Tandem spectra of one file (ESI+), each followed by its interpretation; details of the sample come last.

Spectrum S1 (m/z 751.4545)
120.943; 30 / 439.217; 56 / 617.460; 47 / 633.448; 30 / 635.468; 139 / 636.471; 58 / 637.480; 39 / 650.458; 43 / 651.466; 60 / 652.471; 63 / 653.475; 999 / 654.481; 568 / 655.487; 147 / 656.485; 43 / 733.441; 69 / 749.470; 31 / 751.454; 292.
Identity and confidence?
Tentative composition C39H69NaO10P+. Another ion of the same compound would help confirm this. Eluted at 6.5 min.
Annotated peaks: 751.454 C39H69NaO10P+ precursor; 733.441 C39H67NaO9P+ loss of H2O; 655.487 C39H68NaO6+ loss of HO4P; 654.481 C39H67NaO6+•; 653.475 C39H66NaO6+ loss of H3PO4

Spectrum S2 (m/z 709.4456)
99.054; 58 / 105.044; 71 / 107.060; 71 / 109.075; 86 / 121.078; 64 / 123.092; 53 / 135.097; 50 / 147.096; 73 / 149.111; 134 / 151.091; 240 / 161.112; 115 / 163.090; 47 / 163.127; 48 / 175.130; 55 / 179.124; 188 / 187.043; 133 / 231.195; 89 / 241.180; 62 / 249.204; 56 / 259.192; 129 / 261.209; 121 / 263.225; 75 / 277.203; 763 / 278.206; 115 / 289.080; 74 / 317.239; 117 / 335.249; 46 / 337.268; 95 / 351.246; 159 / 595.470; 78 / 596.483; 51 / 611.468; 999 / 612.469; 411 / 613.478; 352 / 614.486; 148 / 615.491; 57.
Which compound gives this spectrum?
Mass differences fit H3PO4 to 611.468. Fragments with one fitting formula: 123.092 C7H11N2+, 109.075 C6H9N2+, 107.060 C6H7N2+. No confident formula. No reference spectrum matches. Eluted at 6.1 min.

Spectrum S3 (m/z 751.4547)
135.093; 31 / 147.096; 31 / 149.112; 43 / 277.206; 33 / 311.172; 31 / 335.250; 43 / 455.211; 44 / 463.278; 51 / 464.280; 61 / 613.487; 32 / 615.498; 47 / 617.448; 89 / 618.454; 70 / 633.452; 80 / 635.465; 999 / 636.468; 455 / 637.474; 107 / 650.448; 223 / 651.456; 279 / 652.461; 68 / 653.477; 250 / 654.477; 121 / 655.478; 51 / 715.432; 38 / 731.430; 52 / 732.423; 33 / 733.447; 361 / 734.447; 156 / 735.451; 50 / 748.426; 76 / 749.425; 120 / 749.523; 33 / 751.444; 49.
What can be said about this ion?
Tentative composition C39H69NaO10P+. Another ion of the same compound would help confirm this. Eluted at 6.3 min.

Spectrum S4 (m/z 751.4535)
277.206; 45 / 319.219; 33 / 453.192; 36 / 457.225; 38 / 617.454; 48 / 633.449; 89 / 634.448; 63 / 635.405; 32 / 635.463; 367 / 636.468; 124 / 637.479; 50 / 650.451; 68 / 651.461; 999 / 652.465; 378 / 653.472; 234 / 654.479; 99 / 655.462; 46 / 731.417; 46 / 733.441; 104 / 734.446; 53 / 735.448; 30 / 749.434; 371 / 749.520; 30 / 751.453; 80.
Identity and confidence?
Tentative composition C39H69NaO10P+. Eluted at 6.3 min.

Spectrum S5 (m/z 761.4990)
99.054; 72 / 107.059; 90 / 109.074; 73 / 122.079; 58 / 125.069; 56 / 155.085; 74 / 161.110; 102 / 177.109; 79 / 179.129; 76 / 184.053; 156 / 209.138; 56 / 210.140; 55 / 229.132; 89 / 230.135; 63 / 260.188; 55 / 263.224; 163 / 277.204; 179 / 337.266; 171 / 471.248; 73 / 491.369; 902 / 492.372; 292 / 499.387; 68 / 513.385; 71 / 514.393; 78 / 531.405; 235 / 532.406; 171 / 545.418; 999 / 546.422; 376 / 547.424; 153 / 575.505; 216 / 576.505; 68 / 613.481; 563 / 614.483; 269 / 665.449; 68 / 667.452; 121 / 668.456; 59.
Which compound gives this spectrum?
Fragments with one fitting formula: 155.085 C12H11+. No confident formula. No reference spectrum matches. Eluted at 6.2 min.

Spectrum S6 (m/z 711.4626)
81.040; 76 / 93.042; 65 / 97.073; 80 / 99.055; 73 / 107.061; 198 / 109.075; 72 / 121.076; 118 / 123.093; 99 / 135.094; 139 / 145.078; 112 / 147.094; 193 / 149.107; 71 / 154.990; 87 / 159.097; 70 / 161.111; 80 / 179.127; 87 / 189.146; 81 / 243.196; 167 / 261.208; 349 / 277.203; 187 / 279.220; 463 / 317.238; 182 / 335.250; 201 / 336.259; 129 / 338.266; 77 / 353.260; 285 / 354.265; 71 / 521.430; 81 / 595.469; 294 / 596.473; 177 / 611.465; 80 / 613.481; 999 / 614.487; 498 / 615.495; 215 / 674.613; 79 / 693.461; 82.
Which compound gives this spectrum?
Fragments with one fitting formula: 149.107 C9H13N2+, 121.076 C7H9N2+, 99.055 C4H7N2O+. No confident formula. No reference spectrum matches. Eluted at 6.3 min.

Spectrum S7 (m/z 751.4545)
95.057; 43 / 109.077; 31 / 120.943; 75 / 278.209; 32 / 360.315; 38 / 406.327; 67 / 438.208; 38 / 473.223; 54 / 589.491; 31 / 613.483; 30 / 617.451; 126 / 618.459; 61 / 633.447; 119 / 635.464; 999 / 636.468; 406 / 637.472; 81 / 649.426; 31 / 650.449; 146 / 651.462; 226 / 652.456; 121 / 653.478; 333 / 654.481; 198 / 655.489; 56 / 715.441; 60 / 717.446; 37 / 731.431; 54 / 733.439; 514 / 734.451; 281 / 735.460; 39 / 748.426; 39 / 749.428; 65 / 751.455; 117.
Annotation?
Tentative composition C39H69NaO10P+. Another ion of the same compound would help confirm this. Eluted at 6.3 min.

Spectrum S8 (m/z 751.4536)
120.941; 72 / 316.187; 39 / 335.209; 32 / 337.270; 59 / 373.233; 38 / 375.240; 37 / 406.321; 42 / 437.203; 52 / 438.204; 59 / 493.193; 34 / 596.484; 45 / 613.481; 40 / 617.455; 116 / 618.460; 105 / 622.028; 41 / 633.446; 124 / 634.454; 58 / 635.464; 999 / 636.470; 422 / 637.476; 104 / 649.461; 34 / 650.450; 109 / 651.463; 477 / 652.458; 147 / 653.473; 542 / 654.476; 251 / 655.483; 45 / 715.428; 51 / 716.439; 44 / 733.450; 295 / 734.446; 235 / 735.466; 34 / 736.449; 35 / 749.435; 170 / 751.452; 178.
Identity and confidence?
Tentative composition C39H69NaO10P+. Another ion of the same compound would help confirm this. Eluted at 6.3 min.

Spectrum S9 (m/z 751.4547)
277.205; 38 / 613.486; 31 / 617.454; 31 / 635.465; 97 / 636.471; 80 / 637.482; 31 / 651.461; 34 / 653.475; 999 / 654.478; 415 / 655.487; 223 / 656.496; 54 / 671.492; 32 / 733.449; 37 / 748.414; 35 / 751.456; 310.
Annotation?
Tentative composition C39H69NaO10P+. Another ion of the same compound would help confirm this. Eluted at 6.5 min.
Annotated peaks: 751.456 C39H69NaO10P+ precursor; 653.475 C39H66NaO6+ loss of H3PO4

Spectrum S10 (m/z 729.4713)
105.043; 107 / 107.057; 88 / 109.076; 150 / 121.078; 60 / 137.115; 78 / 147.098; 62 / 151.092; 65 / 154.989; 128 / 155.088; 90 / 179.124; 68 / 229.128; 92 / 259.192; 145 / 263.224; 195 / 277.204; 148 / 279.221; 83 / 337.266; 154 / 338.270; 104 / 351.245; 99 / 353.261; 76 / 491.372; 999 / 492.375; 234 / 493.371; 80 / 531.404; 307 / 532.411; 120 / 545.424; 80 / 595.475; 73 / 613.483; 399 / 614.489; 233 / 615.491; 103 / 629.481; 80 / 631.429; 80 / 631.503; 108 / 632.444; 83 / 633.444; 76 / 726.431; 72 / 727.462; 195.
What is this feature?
Tentative composition C39H70O10P+. Another ion of the same compound would help confirm this. Eluted at 6.5 min.

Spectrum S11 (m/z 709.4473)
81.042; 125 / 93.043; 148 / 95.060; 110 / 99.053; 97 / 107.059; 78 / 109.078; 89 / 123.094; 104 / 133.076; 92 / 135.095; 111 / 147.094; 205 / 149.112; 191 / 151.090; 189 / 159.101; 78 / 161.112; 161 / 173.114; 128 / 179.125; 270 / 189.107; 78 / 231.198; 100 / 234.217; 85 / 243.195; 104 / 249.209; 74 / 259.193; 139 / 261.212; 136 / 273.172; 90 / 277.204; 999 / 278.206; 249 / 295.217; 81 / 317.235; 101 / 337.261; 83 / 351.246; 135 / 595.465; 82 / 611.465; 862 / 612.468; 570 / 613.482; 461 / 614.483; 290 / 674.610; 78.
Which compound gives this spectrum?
Fragments with one fitting formula: 133.076 C8H9N2+, 95.060 C5H7N2+. No confident formula. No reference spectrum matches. Eluted at 6.1 min.

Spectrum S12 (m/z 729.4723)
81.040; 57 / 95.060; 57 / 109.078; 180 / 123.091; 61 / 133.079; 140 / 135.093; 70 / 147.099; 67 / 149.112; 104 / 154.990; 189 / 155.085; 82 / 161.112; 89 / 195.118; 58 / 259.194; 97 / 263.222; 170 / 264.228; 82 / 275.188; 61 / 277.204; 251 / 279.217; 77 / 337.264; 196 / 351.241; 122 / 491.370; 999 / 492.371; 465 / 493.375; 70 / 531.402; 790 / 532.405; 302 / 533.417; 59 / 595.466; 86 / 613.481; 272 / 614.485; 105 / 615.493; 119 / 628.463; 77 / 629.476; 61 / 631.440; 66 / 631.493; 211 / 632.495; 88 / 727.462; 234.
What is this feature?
Tentative composition C39H70O10P+. Another ion of the same compound would help confirm this. Eluted at 6.5 min.
Annotated peaks: 631.493 C39H67O6+ loss of H3PO4; 629.476 C39H65O6+ loss of H5O4P; 533.417 C33H57O5+; 531.402 C33H55O5+; 492.371 C30H53O3P+•; 491.370 C30H51O5+; 279.217 C14H31O5+; 263.222 C14H31O4+; 155.085 C12H11+; 154.990 C6H4O3P+

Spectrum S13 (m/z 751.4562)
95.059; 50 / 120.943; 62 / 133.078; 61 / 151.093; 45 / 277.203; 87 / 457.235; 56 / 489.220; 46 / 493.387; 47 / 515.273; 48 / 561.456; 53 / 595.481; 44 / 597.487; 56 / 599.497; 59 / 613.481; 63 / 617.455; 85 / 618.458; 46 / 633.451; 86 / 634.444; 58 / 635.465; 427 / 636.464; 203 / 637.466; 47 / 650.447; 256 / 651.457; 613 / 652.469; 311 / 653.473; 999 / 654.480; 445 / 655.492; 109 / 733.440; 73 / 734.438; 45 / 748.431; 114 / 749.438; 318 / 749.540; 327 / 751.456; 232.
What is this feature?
A weak lead: PA 36:4;O2, C39H69O10P, [M+Na]+. Eluted at 6.4 min.
Annotated peaks: 751.456 C39H69NaO10P+ precursor; 733.440 C39H67NaO9P+ loss of H2O; 655.492 C39H68NaO6+ loss of HO4P; 654.480 C39H67NaO6+•; 653.473 C39H66NaO6+ loss of H3PO4; 633.451 C34H66O8P+; 617.455 C34H66O7P+; 613.481 C37H66NaO5+; 597.487 C37H66NaO4+; 515.273 C24H45NaO8P+; 489.220 C21H39NaO9P+

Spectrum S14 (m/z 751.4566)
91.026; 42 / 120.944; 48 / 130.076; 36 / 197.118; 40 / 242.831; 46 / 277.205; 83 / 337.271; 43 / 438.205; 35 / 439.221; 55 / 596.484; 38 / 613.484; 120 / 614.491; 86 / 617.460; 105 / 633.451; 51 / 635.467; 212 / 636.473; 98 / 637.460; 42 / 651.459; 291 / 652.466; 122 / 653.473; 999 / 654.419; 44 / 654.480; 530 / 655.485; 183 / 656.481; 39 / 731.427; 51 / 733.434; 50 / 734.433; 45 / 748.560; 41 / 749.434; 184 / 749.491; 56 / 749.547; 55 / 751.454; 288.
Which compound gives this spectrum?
A weak lead: PA 36:4;O2, C39H69O10P, [M+Na]+. Eluted at 6.4 min.
Annotated peaks: 751.454 C39H69NaO10P+ precursor; 654.480 C39H67NaO6+•; 653.473 C39H66NaO6+ loss of H3PO4; 633.451 C34H66O8P+; 439.221 C21H37NaO6P+; 337.271 C19H38NaO3+

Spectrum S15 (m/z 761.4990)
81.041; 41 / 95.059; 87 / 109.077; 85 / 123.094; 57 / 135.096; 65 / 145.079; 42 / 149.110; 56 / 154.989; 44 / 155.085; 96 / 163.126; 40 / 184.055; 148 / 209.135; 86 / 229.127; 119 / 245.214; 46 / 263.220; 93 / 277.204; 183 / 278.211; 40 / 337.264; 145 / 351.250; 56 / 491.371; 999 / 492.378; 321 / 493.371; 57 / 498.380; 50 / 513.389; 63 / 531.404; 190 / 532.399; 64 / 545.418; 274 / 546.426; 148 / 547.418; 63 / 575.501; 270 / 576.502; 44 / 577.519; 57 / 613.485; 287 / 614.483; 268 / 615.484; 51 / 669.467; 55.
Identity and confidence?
Fragments with one fitting formula: 155.085 C12H11+, 95.059 C5H7N2+. No confident formula. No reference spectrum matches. Eluted at 6.2 min.

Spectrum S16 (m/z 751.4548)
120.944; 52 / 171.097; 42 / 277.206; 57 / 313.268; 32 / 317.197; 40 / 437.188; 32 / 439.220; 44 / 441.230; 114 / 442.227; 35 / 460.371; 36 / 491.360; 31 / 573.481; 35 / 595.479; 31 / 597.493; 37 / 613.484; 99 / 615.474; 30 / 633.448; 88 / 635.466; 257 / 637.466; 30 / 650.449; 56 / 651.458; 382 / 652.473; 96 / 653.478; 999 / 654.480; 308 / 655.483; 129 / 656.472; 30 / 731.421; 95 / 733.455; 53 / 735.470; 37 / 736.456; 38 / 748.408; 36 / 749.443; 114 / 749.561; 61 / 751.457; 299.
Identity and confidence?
A weak lead: PA 36:4;O2, C39H69O10P, [M+Na]+. Eluted at 6.5 min.
Annotated peaks: 751.457 C39H69NaO10P+ precursor; 653.478 C39H66NaO6+ loss of H3PO4; 439.220 C21H37NaO6P+; 317.197 C16H29O6+

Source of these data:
Organism: Clavulina cinerea
Instrument: impact HD
Setting: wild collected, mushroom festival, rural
Extract: methanol
Material: mushroom fruiting body tissue
Study: Mount Pisgah Mushrooms 2019 Samples
Accession: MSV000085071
